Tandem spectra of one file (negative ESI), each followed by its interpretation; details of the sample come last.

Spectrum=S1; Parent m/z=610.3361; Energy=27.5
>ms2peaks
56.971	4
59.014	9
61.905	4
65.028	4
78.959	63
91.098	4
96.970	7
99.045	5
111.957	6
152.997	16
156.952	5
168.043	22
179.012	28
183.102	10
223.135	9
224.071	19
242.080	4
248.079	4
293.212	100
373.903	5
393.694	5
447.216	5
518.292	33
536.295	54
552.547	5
Ion formula probably C28H53NO11P-. Estimated probability 0.80.
Annotated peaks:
447.216 C21H36O8P- (C7H17NO3 lost)
293.212 C18H29O3-
242.080 C7H17NO6P-
223.135 C13H19O3-
183.102 C10H15O3-
179.012 C5H8O5P-
168.043 C4H11NO4P-
152.997 C3H6O5P-
99.045 C5H7O2-
96.970 H2O4P-
78.959 O3P-
59.014 C2H3O2-

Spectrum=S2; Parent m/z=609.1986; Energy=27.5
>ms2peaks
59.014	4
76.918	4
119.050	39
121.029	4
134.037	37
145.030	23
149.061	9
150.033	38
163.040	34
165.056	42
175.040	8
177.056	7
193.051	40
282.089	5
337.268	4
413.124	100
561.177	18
Ranked ion formulas (unconfirmed): C32H33O12- 0.37.

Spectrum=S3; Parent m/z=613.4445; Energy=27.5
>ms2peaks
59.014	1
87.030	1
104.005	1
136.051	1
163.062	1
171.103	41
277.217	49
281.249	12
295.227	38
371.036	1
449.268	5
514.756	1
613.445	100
Ranked ion formulas (unconfirmed): C38H61O6- 0.14. By mass alone: 171.103 C9H15O3-.

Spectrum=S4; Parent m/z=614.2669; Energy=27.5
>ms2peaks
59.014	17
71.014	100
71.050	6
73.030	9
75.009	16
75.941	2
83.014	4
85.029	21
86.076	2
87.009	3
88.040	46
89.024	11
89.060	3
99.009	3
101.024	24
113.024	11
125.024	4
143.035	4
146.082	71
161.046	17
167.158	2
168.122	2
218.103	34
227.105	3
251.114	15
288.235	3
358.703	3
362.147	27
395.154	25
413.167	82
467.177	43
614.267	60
Ion formula probably C25H44NO16-. Estimated probability 0.57.
Annotated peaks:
614.267 precursor
467.177 C19H31O13- (C6H13NO3 lost)
413.167 C16H29O12-
395.154 C16H27O11-
362.147 C15H24NO9-
251.114 C10H19O7-
218.103 C9H16NO5-
161.046 C6H9O5-
146.082 C6H12NO3-
143.035 C6H7O4-
113.024 C5H5O3-
101.024 C4H5O3-
89.024 C3H5O3-
88.040 C3H6NO2-
85.029 C4H5O2-
75.009 C2H3O3-
73.030 C3H5O2-
71.050 C4H7O-
71.014 C3H3O2-
59.014 C2H3O2-

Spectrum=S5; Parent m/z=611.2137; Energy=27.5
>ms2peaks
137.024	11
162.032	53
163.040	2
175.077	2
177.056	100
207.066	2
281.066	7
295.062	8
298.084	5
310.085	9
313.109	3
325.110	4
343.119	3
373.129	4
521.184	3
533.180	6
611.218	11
Ranked ion formulas (unconfirmed): C32H35O12- 0.71. The first would be C32H36O12 as [M-H]-. Under C32H35O12-: peaks explained: 533.180 C30H29O9-, 295.062 C17H11O5-, 281.066 C13H13O7-, 177.056 C10H9O3-, 137.024 C7H5O3-.

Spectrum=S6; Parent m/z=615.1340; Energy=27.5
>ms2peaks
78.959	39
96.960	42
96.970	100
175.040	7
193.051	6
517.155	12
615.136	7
Reads as inorganic or metal-containing ion. Estimated probability 0.65.

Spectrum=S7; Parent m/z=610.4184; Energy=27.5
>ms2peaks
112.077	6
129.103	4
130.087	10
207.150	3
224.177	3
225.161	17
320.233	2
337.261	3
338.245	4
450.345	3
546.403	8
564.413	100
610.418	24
Ion formula probably C31H56N5O7-. Estimated probability 0.80.
Annotated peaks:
610.418 precursor
564.413 C30H54N5O5- (CH2O2 lost)
546.403 C30H52N5O4- (CH2O2 + H2O lost)
225.161 C12H21N2O2-
130.087 C6H12NO2-
112.077 C6H10NO-

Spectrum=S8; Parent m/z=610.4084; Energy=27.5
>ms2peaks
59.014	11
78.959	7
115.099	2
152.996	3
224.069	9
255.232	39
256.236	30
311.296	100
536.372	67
Likely the lipid LPC 20:0 (C28H58NO7P, [M+CH3COO]-). Estimated probability 0.81.
Annotated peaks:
536.372 C27H55NO7P- (C3H6O2 lost)
311.296 C20H39O2-
255.232 C16H31O2-
224.069 C7H15NO5P-
78.959 O3P-
59.014 C2H3O2-

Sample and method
Source given for the study: Oryza sativa
Instrument: Q Exactive
Project: Reference metabolome of Oryza sativa, several tissues, redundant spectra removed
